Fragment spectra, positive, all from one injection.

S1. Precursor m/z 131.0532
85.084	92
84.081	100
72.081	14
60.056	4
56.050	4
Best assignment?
No formula scored well. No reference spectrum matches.

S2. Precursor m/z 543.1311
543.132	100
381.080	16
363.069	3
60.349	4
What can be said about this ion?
Likely formula C21H28O15 ([M+Na]+, ion C21H28NaO15+). Confidence 0.97.
Fragment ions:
  363.069 C15H16NaO9+
  381.080 C15H18NaO10+
  543.132 precursor

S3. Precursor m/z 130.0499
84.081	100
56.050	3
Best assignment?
Ion formula probably C5H8NO3+. Possibly formed in the source. Some main peaks are unassigned, so the spectrum may be mixed.

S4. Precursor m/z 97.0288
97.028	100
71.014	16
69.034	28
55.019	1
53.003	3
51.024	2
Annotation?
Likely formula C5H4O2 ([M+H]+, ion C5H5O2+). Confidence 0.87.
Fragment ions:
  51.024 C4H3+
  53.003 C3HO+
  69.034 C4H5O+
  71.014 C3H3O2+
  97.028 precursor
Possible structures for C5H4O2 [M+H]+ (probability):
  4-Pyrone, O=c1ccocc1 0.14
  2,5-dioxabicyclo[4.1.0]hepta-1(6),3-diene, C1=COC2=C(C2)O1 0.05
  none of these 0.81

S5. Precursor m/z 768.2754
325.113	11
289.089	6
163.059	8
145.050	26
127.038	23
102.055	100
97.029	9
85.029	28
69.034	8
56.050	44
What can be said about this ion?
Ion formula probably C28H50NO23+. Confidence 0.83.
Fragment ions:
  56.050 C3H6N+
  69.034 C4H5O+
  85.029 C4H5O2+
  97.029 C5H5O2+
  102.055 C4H8NO2+
  127.038 C6H7O3+
  145.050 C6H9O4+
  325.113 C12H21O10+

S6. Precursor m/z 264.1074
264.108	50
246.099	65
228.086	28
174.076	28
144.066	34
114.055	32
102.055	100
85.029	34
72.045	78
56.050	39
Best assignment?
Likely formula C10H17NO7 ([M+H]+, ion C10H18NO7+). Confidence 0.82.
Fragment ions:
  56.050 C3H6N+
  72.045 C3H6NO+
  85.029 C4H5O2+
  102.055 C4H8NO2+
  114.055 C5H8NO2+
  144.066 C6H10NO3+
  174.076 C7H12NO4+
  228.086 C10H14NO5+
  264.108 precursor
Possible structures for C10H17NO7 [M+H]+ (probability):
  O=C(O)C1CCN1CC1(O)OC(CO)C(O)C1O (in silico) 0.14
  O=C(O)C1CCN1CC1(O)OCC(O)C(O)C1O (in silico) 0.07
  none of these 0.79

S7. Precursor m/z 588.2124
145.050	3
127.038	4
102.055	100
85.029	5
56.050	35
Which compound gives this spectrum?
Ion formula probably C22H38NO17+. Another ion of the same compound would help confirm this. Confidence 0.89.
Fragment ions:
  56.050 C3H6N+
  85.029 C4H5O2+
  102.055 C4H8NO2+

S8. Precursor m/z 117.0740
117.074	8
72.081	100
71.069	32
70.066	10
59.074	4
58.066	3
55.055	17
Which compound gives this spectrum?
Neutral losses: CH2O2 to 71.069. No formula scored well. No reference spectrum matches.

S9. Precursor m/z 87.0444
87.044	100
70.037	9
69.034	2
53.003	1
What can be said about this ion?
Ion formula probably C4H7O2+. Possibly formed in the source.

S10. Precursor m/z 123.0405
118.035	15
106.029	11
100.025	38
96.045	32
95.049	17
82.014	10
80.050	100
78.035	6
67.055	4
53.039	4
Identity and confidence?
No formula scored well. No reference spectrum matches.

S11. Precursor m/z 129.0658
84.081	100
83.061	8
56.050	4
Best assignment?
Likely formula C5H8N2O2 ([M+H]+, ion C5H9N2O2+). Some main peaks are unassigned, so the spectrum may be mixed.

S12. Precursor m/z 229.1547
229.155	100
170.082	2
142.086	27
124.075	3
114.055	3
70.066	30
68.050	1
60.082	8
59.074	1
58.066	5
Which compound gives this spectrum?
[M]+ of C11H21N2O3, probably Tmap, CC(C(=O)N1CCCC1C(=O)[O-])[N+](C)(C)C. Confidence 0.70.
Fragment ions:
  58.066 C3H8N+
  60.082 C3H10N+ protonated trimethylamine
  70.066 C4H8N+ pyrrolinium (proline/pyrrolidine immonium)
  114.055 C5H8NO2+
  124.075 C7H10NO+
  142.086 C7H12NO2+
  170.082 C8H12NO3+
  229.155 precursor
Possible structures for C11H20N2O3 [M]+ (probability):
  Tmap, CC(C(=O)N1CCCC1C(=O)[O-])[N+](C)(C)C 0.70
  none of these 0.30

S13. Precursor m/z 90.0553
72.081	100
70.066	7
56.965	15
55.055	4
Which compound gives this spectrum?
The ion is C3H8NO2+. Some main peaks are unassigned, so the spectrum may be mixed.

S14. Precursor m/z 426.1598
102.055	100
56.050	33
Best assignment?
Ion formula probably C16H28NO12+. Confidence 0.68.
Fragment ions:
  56.050 C3H6N+
  102.055 C4H8NO2+

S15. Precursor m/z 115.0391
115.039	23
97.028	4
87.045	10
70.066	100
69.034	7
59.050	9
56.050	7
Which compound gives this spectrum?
Neutral losses: CO to 87.045. Low-mass fragments fit 87.045 C4H7O2+, 69.034 C4H5O+. No formula scored well. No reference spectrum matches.

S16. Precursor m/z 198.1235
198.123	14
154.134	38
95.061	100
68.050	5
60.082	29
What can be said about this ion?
[M+H]+ of C9H15N3O2, probably Hercynine, C[N+](C)(C)C(Cc1cnc[nH]1)C(=O)[O-]. Likely class: Carboxylic acids and derivatives. Confidence 0.71.
Fragment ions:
  60.082 C3H10N+ protonated trimethylamine
  68.050 C4H6N+
  95.061 C5H7N2+
  154.134 C8H16N3+
  198.123 precursor
Possible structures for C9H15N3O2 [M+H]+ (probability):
  Hercynine, C[N+](C)(C)C(Cc1cnc[nH]1)C(=O)[O-] 0.71
  none of these 0.29

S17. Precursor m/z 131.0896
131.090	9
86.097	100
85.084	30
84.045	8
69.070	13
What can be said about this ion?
Likely formula C6H11NO2 ([M+H]+, ion C6H12NO2+). What was isolated is the M+1 isotope of that ion. Confidence 0.81.

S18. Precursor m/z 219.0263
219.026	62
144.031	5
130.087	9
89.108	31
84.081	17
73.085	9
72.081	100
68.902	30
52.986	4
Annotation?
No formula scored well. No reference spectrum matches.

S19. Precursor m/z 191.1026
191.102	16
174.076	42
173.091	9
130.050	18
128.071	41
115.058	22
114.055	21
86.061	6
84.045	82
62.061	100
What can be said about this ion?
Tentatively n5-(2-hydroxyethyl)-l-glutamine, NC(CCC(=O)NCCO)C(=O)O (C7H14N2O4, [M+H]+). Likely class: Carboxylic acids and derivatives. Confidence 0.63.
Fragment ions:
  62.061 C2H8NO+
  84.045 C4H6NO+
  86.061 C4H8NO+
  114.055 C5H8NO2+
  128.071 C6H10NO2+
  130.050 C5H8NO3+
  174.076 C7H12NO4+
  191.102 precursor
Possible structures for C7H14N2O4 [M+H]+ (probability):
  n5-(2-hydroxyethyl)-l-glutamine, NC(CCC(=O)NCCO)C(=O)O 0.63
  2-amino-5-(2-aminoethoxy)-5-oxopentanoic acid, NCCOC(=O)CCC(N)C(=O)O 0.12
  none of these 0.25

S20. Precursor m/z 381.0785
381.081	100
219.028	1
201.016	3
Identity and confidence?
Likely formula C15H18O10 ([M+Na]+, ion C15H18NaO10+). Confidence 0.74.
Fragment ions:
  201.016 C9H6NaO4+
  219.028 C11H7O5+
  381.081 precursor

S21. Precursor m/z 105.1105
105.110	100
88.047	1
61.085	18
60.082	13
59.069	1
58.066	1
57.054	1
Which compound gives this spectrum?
Ion formula probably C5H14NO+. What was isolated is the M+1 isotope of that ion.

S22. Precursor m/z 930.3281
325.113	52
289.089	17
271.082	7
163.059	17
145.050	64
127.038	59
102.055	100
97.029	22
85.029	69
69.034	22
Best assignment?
Low-mass fragments fit 102.055 C4H8NO2+, 97.029 C5H5O2+, 85.029 C4H5O2+, 69.034 C4H5O+. No formula scored well. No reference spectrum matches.

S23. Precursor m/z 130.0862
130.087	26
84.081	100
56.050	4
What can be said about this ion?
Likely formula C6H11NO2 ([M+H]+, ion C6H12NO2+). Confidence 0.90.
Fragment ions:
  56.050 C3H6N+
  84.081 C5H10N+
  130.087 precursor
Possible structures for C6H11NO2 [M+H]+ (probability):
  2-(aziridin-1-yl)butanoic acid, CCC(C(=O)O)N1CC1 0.07
  Pipecolic acid, O=C(O)C1CCCCN1 0.05
  none of these 0.88

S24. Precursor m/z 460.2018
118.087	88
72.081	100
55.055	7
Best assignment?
Low-mass fragments fit 118.087 C5H12NO2+, 72.081 C4H10N+. Ranked ion formulas (unconfirmed): C17H34NO13+ 0.82; C30H26N3O2+ 0.13. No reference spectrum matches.

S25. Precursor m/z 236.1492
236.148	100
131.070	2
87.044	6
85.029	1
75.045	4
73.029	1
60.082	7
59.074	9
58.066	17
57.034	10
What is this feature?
Low-mass fragments fit 87.044 C4H7O2+, 75.045 C3H7O2+, 73.029 C3H5O2+, 60.082 C3H10N+, 58.066 C3H8N+. No formula scored well. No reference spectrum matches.

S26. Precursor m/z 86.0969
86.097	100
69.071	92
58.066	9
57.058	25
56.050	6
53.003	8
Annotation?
Likely formula C5H11N ([M+H]+, ion C5H12N+). Confidence 0.82.
Fragment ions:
  56.050 C3H6N+
  58.066 C3H8N+
  69.071 C5H9+
  86.097 precursor

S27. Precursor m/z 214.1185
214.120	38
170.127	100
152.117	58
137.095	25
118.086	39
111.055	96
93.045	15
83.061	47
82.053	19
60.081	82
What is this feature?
Likely formula C9H16N3O3 ([M]+, ion C9H16N3O3+). Likely class: Carboxylic acids and derivatives. Confidence 0.93.
Fragment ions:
  60.081 C3H10N+
  83.061 C4H7N2+
  93.045 C5H5N2+
  111.055 C5H7N2O+
  118.086 C5H12NO2+
  137.095 C7H11N3+•
  214.120 precursor
Possible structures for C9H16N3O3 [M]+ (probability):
  C[N+](C)(C)C(C(=O)O)C(O)c1cnc[nH]1 (in silico) 0.21
  none of these 0.79

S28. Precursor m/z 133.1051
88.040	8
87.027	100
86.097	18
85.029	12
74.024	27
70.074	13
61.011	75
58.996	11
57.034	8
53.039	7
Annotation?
No formula scored well. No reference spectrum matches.

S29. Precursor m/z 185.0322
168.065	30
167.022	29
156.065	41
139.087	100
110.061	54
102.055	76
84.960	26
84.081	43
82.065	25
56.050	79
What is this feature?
Neutral losses: H2O to 167.022. Low-mass fragments fit 102.055 C4H8NO2+. No formula scored well. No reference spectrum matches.

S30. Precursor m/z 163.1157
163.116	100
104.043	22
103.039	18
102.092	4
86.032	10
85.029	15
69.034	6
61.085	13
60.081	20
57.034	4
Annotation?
The ion is C7H16NO3+. Likely class: Organonitrogen compounds. What was isolated is the M+1 isotope of that ion. Confidence 0.98.
